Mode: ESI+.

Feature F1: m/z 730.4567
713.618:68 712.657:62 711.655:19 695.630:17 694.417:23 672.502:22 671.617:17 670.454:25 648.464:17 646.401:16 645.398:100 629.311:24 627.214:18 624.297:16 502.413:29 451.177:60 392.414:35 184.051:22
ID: Tentative composition C40H70Cl2NO6+. This ion alone may not settle the call. Some main peaks are unassigned, so the spectrum may be mixed. RT 1255 s.

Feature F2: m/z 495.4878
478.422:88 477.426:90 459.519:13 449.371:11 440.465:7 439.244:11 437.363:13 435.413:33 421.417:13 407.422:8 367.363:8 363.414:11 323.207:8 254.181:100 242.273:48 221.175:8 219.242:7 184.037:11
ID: Tentative composition C31H63N2O2+. This scan alone may not settle the call. Some main peaks are unassigned, so the spectrum may be mixed. RT 1261 s.

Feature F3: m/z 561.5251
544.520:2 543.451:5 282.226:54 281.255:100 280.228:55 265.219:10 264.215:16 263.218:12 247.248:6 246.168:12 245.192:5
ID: Tentative composition C36H67N2O2+. The selected precursor is its M+2 isotope peak. RT 1262 s.

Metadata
Organism: Homo sapiens
Acquired on: LTQ Orbitrap Velos
Material: Calu-3 2B4 cells
Method: lipidomics, positive mode
Time: 7 hours
Treatment: icMERS-CoV infection
Dataset: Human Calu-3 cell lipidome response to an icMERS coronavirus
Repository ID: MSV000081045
